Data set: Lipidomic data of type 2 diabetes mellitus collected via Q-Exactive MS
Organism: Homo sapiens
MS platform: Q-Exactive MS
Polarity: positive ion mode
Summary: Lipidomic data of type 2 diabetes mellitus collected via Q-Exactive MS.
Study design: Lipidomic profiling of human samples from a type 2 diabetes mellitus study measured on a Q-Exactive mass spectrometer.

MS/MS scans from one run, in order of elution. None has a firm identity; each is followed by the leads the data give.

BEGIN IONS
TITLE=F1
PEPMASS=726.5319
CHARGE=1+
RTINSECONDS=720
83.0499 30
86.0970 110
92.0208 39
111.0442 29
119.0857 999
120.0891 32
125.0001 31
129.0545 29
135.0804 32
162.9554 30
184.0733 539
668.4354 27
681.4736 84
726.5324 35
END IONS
Small ions: 119.0857 C9H11+, 86.0970 C5H12N+. Candidate ion formulas, none certain: C44H72NO7+ (76% of fragment height).

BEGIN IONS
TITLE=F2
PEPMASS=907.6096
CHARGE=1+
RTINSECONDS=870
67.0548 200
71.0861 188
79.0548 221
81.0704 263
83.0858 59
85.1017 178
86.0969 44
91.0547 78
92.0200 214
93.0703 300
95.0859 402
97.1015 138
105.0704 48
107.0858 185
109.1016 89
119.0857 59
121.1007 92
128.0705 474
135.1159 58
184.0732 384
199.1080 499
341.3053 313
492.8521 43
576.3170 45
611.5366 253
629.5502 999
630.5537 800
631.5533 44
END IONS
Composition C47H89NO13P+; not identified further. What was isolated is the M+1 isotope of that ion.

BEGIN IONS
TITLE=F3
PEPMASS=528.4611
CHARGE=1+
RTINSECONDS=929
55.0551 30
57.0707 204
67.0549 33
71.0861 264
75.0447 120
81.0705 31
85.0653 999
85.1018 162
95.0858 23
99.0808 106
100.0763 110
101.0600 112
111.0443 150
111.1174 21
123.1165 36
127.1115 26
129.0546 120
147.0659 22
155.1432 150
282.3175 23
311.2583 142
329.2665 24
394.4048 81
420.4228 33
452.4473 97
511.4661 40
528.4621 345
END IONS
Tentative composition C31H62NO5+.
Annotated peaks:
  528.4621 C31H62NO5+ (precursor)
  452.4473 C29H58NO2+ (C2H4O3 lost)
  394.4048 C26H52NO+ (C5H10O4 lost)
  311.2583 C19H35O3+
  155.1432 C10H19O+
  129.0546 C6H9O3+
  111.0443 C6H7O2+
  101.0600 C5H9O2+
  100.0763 C5H10NO+
  99.0808 C6H11O+
  85.1018 C6H13+
  85.0653 C5H9O+
  75.0447 C3H7O2+
  71.0861 C5H11+
  57.0707 C4H9+

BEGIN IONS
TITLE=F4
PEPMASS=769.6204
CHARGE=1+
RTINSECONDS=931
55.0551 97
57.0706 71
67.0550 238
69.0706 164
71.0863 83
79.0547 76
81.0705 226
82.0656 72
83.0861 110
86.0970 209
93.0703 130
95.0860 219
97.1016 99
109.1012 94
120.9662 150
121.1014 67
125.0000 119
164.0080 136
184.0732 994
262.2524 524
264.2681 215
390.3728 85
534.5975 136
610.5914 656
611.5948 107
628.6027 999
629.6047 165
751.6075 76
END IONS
Composition C44H86N2O6P+; not identified further.

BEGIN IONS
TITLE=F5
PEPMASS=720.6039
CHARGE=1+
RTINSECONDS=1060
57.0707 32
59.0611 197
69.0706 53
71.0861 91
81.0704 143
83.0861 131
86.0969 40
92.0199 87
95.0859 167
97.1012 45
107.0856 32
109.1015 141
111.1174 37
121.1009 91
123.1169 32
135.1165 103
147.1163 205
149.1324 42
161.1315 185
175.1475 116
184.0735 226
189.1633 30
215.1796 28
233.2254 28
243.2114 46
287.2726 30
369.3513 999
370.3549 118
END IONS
Small ions: 109.1015 C8H13+, 95.0859 C7H11+, 83.0861 C6H11+, 81.0704 C6H9+, 71.0861 C5H11+, 69.0706 C5H9+.

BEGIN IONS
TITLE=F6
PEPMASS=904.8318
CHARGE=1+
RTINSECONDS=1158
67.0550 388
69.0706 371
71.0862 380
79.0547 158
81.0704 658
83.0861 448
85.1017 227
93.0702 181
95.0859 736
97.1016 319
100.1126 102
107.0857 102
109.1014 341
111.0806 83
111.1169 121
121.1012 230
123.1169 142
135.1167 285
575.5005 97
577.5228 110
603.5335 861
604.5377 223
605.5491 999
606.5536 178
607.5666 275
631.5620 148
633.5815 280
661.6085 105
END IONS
Composition C57H110NO6+; not identified further.
Annotated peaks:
  633.5815 C41H77O4+
  607.5666 C39H75O4+
  577.5228 C37H69O4+
  135.1167 C10H15+
  123.1169 C9H15+
  121.1012 C9H13+
  111.1169 C8H15+
  111.0806 C7H11O+
  109.1014 C8H13+
  107.0857 C8H11+
  97.1016 C7H13+
  95.0859 C7H11+
  93.0702 C7H9+
  85.1017 C6H13+
  83.0861 C6H11+
  81.0704 C6H9+
  79.0547 C6H7+
  71.0862 C5H11+
  69.0706 C5H9+
  67.0550 C5H7+

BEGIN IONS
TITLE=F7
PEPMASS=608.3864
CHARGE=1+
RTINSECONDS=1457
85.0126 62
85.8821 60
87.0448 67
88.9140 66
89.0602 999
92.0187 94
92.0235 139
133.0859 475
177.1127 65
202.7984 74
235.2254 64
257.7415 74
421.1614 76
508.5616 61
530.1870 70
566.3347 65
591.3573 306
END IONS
[M+NH4]+ of C26H54O14, probably HO-PEG13-OH, OCCOCCOCCOCCOCCOCCOCCOCCOCCOCCOCCOCCOCCO. This scan alone may not settle the call.
Ranked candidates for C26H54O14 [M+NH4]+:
  HO-PEG13-OH, OCCOCCOCCOCCOCCOCCOCCOCCOCCOCCOCCOCCOCCO (0.80)
  none of these (0.20)
Annotated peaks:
  177.1127 C8H17O4+ (piece *CCOCCOCCOCCO)
  133.0859 C6H13O3+ (piece *CCOCCOCCO)
  89.0602 C4H9O2+ (piece *CCOCCO)
  87.0448 C4H7O2+
